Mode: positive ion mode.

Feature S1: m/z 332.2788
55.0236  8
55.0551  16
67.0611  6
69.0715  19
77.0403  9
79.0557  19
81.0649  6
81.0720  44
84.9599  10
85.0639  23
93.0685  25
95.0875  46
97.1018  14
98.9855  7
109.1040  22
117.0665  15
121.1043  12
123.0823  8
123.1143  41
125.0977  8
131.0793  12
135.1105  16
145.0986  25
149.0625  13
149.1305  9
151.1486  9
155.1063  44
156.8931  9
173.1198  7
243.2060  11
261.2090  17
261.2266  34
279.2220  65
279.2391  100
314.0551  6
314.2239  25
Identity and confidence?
Ion formula probably C18H38NO4+. Retention time: 27.0 min.

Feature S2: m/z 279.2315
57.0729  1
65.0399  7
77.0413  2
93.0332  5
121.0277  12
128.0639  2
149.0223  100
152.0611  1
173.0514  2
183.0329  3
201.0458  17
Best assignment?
Ion formula probably C18H31O2+. The call may need more than this one scan. Much of the strong signal is not assigned to this ion. Retention time: 27.0 min.

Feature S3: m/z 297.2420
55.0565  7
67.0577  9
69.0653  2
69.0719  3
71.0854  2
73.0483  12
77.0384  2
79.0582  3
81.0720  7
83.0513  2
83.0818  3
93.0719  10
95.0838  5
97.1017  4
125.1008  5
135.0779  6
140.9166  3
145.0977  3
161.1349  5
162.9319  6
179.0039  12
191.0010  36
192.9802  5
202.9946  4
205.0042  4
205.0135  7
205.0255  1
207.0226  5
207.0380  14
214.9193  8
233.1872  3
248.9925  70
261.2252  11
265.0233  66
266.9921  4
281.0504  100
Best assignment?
Reads as siloxane background ion. Retention time: 27.0 min.

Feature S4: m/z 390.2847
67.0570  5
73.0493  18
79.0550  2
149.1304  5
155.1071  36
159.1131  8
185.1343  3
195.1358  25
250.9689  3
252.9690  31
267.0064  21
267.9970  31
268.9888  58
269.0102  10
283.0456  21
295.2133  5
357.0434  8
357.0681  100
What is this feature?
Ion formula probably C20H40NO6+. This ion alone may not settle the call. Much of the strong signal is not assigned to this ion. Retention time: 27.0 min.

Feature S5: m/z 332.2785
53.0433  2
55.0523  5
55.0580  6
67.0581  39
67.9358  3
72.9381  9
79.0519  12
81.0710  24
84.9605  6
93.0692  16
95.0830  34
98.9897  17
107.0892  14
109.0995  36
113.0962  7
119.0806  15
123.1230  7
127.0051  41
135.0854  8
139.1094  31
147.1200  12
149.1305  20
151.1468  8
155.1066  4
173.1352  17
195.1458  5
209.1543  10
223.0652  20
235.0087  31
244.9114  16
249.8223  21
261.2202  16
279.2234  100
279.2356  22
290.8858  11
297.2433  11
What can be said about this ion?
Precursor loses H2O + NH3 to 297.2433. Ion formula probably C18H38NO4+. Much of the strong signal is not assigned to this ion. Retention time: 27.0 min.

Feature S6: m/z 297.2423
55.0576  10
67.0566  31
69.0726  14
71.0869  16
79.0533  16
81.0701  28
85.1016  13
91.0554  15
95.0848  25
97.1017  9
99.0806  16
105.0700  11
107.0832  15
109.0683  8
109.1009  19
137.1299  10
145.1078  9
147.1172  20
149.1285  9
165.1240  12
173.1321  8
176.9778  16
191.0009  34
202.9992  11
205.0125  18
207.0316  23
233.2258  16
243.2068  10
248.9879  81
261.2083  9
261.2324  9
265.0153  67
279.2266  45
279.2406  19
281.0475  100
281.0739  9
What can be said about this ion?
Main product ions: 147.1172 C11H15+, 109.1009 C8H13+, 95.0848 C7H11+, 81.0701 C6H9+. Ion formula probably C18H33O3+. Much of the strong signal is not assigned to this ion. Retention time: 27.1 min.

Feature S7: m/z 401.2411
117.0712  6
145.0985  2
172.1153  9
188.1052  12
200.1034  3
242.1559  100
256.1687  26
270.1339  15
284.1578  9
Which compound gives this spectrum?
Ion formula probably C23H33N2O4+. Retention time: 27.3 min.

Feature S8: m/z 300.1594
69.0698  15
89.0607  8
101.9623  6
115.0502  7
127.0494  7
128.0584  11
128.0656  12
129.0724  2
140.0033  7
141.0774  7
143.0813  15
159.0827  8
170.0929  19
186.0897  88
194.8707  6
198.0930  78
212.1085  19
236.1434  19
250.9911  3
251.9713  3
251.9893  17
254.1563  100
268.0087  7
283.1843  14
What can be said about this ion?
Precursor loses CH2O2 to 254.1563, CH2O2 + H2O to 236.1434. Ion formula probably C18H22NO3+. A better scan would help confirm this. Retention time: 27.4 min.

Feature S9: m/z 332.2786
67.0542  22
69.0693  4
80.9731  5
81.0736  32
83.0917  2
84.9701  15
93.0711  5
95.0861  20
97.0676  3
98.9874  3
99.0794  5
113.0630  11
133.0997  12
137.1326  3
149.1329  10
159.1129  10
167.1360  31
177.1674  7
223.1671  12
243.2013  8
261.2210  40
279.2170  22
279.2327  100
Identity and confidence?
Main product ions: 279.2327 C18H31O2+, 261.2210 C18H29O+, 149.1329 C11H17+, 99.0794 C6H11O+, 95.0861 C7H11+, 67.0542 C5H7+. Ion formula probably C18H38NO4+. Retention time: 27.5 min.

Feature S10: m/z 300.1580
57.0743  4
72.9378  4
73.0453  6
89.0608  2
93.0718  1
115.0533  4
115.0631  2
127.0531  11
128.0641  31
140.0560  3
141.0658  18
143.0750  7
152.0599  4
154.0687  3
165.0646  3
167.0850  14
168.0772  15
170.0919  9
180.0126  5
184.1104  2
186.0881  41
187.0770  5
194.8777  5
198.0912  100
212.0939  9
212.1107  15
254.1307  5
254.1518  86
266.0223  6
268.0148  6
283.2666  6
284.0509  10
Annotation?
Ion formula C18H22NO3+; adduct and structure open. A better scan would help confirm this. Retention time: 27.6 min.

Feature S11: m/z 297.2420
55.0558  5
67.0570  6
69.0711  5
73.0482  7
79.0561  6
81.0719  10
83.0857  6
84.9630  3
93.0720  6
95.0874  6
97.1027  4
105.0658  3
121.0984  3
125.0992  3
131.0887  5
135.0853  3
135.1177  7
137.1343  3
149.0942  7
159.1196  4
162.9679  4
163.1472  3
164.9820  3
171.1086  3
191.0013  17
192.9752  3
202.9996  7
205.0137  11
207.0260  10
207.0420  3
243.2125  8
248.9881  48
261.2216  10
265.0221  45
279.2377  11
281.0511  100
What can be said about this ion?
Reads as siloxane background ion. A better scan would help confirm this. Retention time: 27.6 min.

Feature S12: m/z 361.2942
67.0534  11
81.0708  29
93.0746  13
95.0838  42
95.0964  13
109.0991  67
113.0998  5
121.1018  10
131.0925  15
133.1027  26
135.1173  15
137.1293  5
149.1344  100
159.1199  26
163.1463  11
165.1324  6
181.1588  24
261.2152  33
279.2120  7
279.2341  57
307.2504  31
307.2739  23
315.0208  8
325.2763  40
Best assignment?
Precursor loses 2 H2O to 325.2763. Fragments with one fitting formula: 135.1173 C10H15+, 121.1018 C9H13+, 81.0708 C6H9+. Retention time: 27.7 min.

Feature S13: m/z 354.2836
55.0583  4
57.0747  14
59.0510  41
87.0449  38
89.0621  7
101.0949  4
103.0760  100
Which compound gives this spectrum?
Fragments with one fitting formula: 103.0760 C5H11O2+, 87.0449 C4H7O2+. Retention time: 27.7 min.

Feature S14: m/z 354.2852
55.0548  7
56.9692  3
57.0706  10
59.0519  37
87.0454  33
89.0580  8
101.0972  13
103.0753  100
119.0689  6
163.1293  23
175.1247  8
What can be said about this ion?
Fragments with one fitting formula: 101.0972 C6H13O+, 57.0706 C4H9+, 55.0548 C4H7+. Retention time: 27.8 min.

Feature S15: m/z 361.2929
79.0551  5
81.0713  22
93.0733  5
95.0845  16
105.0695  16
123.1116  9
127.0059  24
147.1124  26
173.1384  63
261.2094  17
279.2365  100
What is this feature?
Fragments with one fitting formula: 147.1124 C6H15N2O2+, 105.0695 C8H9+. Retention time: 27.8 min.

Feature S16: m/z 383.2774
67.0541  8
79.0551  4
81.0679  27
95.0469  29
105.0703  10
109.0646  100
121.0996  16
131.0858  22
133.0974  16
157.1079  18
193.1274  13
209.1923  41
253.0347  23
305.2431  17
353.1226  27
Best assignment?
Fragments with one fitting formula: 157.1079 C6H13N4O+, 131.0858 C10H11+, 105.0703 C8H9+, 67.0541 C5H7+. Retention time: 27.8 min.

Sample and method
Source given for the study: vinegar
MS platform: Agilent 5977B,  TripleTOF5600
Run details: material: commercial vinegar
Project: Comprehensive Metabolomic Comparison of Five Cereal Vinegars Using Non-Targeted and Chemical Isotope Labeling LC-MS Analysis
